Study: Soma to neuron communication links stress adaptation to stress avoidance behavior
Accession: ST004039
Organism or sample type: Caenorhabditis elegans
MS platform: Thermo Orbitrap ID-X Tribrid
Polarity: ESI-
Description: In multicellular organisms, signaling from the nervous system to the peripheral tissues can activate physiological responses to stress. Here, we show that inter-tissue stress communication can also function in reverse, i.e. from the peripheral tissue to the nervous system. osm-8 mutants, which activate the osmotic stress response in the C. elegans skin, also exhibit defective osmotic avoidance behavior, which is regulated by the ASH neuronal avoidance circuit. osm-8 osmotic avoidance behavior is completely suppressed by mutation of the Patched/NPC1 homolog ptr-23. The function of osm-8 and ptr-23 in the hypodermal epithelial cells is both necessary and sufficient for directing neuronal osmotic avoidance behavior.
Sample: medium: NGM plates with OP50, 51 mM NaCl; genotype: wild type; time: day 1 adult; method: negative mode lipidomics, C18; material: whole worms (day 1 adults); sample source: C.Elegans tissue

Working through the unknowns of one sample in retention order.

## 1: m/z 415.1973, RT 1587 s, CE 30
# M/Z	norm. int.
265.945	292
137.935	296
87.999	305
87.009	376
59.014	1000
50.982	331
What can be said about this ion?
The ion is C20H31O9-. This scan alone may not settle the call. Estimated probability 0.94. The spectrum may be mixed.
Annotated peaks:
59.014: C2H3O2-
87.009: C3H3O3-

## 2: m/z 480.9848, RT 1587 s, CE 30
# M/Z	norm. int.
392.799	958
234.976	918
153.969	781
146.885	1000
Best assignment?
Likely inorganic or metal-containing ion. Estimated probability 0.65. The spectrum may be mixed.

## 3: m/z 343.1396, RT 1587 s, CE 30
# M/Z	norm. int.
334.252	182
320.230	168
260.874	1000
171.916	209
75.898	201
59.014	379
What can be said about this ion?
Tentative composition C16H23O8-. This scan alone may not settle the call. Some main peaks are unassigned, so the spectrum may be mixed. The spectrum may be mixed.

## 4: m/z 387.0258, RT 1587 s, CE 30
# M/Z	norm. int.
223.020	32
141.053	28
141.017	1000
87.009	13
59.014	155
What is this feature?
Probably not a sample metabolite as such: salt cluster ion, C10H15O10Na4-. Estimated probability 0.86.

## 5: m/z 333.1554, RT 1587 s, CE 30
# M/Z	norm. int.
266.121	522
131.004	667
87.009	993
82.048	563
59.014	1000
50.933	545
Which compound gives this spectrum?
Tentative composition C15H25O8-. This scan alone may not settle the call. Some main peaks are unassigned, so the spectrum may be mixed.

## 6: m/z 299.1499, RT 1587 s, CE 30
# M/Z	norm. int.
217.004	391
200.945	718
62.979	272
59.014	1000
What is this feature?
Tentative composition C15H23O6-. This scan alone may not settle the call. Some main peaks are unassigned, so the spectrum may be mixed. The spectrum may be mixed.

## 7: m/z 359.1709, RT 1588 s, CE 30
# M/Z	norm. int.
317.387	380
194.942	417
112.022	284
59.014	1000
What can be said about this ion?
Tentative composition C17H27O8-. This scan alone may not settle the call. Some main peaks are unassigned, so the spectrum may be mixed. The spectrum may be mixed.

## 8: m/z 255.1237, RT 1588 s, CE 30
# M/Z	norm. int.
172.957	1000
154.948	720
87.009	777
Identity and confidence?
Tentative composition C13H19O5-. This scan alone may not settle the call. The spectrum may be mixed.

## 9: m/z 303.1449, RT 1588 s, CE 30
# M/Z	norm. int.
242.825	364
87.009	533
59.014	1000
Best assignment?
Tentative composition C14H23O7-. Estimated probability 0.69. The spectrum may be mixed.
Annotated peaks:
59.014: C2H3O2-
87.009: C3H3O3-

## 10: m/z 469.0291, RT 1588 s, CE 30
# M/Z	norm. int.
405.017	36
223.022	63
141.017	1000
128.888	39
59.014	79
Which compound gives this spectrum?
Probably not a sample metabolite as such: salt cluster ion, C12H18O12Na5-. Estimated probability 0.92.

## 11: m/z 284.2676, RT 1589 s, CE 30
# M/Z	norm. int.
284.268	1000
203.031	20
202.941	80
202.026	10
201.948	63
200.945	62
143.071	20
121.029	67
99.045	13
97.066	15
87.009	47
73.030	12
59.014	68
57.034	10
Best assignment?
Tentative composition C18H35O2-. What was isolated is the M+1 isotope of that ion.

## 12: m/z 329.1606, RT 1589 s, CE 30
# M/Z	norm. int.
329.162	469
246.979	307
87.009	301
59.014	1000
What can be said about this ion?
Tentative composition C16H25O7-. Estimated probability 0.64. The spectrum may be mixed.
Annotated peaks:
59.014: C2H3O2-
87.009: C3H3O3-
329.162: C16H25O7- (precursor)

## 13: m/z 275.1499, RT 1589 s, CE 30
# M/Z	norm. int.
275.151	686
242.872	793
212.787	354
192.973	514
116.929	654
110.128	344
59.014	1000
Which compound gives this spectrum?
Tentative composition C13H23O6-. This scan alone may not settle the call. Some main peaks are unassigned, so the spectrum may be mixed. The spectrum may be mixed.

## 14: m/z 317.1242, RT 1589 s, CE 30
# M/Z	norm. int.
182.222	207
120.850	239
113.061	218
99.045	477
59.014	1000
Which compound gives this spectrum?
Tentative composition C14H21O8-. Estimated probability 0.76. The spectrum may be mixed.
Annotated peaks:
59.014: C2H3O2-
99.045: C5H7O2-
113.061: C6H9O2-

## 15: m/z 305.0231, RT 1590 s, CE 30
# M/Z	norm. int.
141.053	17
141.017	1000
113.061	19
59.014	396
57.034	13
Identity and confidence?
Probably not a sample metabolite as such: salt cluster ion, C8H12O8Na3-. This scan alone may not settle the call. Estimated probability 0.95.
